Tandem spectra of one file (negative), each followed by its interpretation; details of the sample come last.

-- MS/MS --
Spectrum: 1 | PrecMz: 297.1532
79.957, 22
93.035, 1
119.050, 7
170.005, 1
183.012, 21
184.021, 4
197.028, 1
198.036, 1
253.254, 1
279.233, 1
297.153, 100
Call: [M-H]- of C16H26O3S; a weak lead is 4-decan-3-ylbenzenesulfonic acid, CCCCCCCC(CC)c1ccc(S(=O)(=O)O)cc1 or something close to it. Likely class: Benzene and substituted derivatives. The spectrum may be mixed. Eluted at 0.8 min. CE 77.
Assigned peaks: 119.050 C8H7O- loss of C8H18O2S; 183.012 C8H7O3S- loss of C8H18; 184.021 C8H8O3S-•; 297.153 C16H25O3S- (precursor)
Chance of each structure for C16H26O3S [M-H]-: 4-decan-3-ylbenzenesulfonic acid, CCCCCCCC(CC)c1ccc(S(=O)(=O)O)cc1: 0.26; 4-decan-5-ylbenzenesulfonic acid, CCCCCC(CCCC)c1ccc(S(=O)(=O)O)cc1: 0.13; C10-LAS, CCCCCCC(CCC)c1ccc(S(=O)(=O)O)cc1: 0.10; 4-decan-2-ylbenzenesulfonic acid, CCCCCCCCC(C)c1ccc(S(=O)(=O)O)cc1: 0.09; something else: 0.42

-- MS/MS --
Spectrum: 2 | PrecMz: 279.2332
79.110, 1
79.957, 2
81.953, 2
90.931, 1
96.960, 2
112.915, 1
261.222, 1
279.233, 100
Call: Best ion formula, uncertain: C18H31O2-. Eluted at 0.8 min. CE 77.

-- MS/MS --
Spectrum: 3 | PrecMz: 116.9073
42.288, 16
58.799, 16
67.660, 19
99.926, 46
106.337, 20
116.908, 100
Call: Composition CCl3-; not identified further. This scan alone may not settle the call. Eluted at 0.9 min. CE 77.

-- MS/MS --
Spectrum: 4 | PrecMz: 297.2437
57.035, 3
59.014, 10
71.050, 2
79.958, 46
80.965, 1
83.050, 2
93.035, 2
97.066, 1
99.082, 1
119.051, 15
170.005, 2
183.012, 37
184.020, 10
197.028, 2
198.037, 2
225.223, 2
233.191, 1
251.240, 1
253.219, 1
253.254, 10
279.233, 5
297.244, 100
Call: C18H33O3-; most likely C18H34O3 as [M-H]-. No structure assigned. The spectrum may be mixed. Eluted at 0.8 min. CE 77.

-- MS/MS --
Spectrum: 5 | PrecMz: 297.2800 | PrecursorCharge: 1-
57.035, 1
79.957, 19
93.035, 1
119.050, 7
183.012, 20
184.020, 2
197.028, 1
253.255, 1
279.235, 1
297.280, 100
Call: Composition C19H37O2-; not identified further. Eluted at 0.8 min. CE 77.

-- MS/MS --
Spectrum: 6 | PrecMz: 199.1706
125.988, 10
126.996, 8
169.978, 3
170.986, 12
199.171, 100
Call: Composition C12H23O2-; not identified further. Eluted at 0.8 min. CE 77.

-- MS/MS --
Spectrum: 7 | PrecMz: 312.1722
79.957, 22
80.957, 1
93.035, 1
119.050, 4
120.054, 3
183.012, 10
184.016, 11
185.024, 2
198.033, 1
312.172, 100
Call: C17H27O3S-; most likely C17H28O3S as [M-H]-. No structure assigned. Likely class: Benzene and substituted derivatives. What was isolated is the M+1 isotope of that ion. Eluted at 0.8 min. CE 77.

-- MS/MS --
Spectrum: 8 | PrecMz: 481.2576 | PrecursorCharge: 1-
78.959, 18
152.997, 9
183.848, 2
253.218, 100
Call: Likely the lipid LPG 16:1 (C22H43O9P, [M-H]-). Eluted at 0.9 min. CE 77.
Assigned peaks: 78.959 O3P-; 253.218 C16H29O2-

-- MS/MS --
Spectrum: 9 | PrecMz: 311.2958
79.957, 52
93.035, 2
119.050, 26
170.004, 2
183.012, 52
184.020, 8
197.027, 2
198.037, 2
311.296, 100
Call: C20H39O2-; most likely C20H40O2 as [M-H]-. No structure assigned. The spectrum may be mixed. Eluted at 0.8 min. CE 77.

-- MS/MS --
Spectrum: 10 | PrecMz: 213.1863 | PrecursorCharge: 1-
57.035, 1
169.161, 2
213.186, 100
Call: C13H25O2-; most likely C13H26O2 as [M-H]-. No structure assigned. Eluted at 0.9 min. CE 77.
Assigned peaks: 57.035 C3H5O- loss of C10H20O; 169.161 C11H21O- loss of C2H4O; 213.186 C13H25O2- (precursor)

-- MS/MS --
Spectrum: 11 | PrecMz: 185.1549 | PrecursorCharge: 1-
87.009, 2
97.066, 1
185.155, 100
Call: C11H21O2-; most likely C11H22O2 as [M-H]-. No structure assigned. Eluted at 0.9 min. CE 77.

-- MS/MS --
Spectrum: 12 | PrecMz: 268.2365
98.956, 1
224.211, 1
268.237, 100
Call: Best ion formula, uncertain: C17H31O2-. What was isolated is the M+1 isotope of that ion. Eluted at 0.8 min. CE 77.

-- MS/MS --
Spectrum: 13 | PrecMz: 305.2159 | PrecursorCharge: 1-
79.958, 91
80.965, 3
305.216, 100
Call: [M-H]- of C16H34O3S; probably 1-Hexadecanesulfonic acid, CCCCCCCCCCCCCCCCS(=O)(=O)O or a near isomer. Likely class: Organic sulfonic acids and derivatives. Eluted at 0.8 min. CE 77.
Chance of each structure for C16H34O3S [M-H]-: 1-Hexadecanesulfonic acid, CCCCCCCCCCCCCCCCS(=O)(=O)O: 0.80; something else: 0.20

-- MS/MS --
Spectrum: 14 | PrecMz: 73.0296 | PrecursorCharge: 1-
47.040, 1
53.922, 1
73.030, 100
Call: Composition C3H5O2-; not identified further. This scan alone may not settle the call. Eluted at 0.8 min. CE 77.

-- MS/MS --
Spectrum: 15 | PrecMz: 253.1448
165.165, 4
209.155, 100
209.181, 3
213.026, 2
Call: Tentatively C=C1C(=O)OC(CCCCCCCC)C1C(=O)O (C14H22O4, [M-H]-). Eluted at 0.9 min. CE 77.
Assigned peaks: 165.165 C12H21- loss of C2O4; 209.155 C13H21O2- loss of CO2
Chance of each structure for C14H22O4 [M-H]-: C=C1C(=O)OC(CCCCCCCC)C1C(=O)O: 0.52; something else: 0.48

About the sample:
Species: Escherichia coli
Acquired on: Thermo Orbitrap Exploris 240
This injection: material: bacterial cell pellet; time: 4 h; strain: clinical isolate; dose: 4x MIC
Data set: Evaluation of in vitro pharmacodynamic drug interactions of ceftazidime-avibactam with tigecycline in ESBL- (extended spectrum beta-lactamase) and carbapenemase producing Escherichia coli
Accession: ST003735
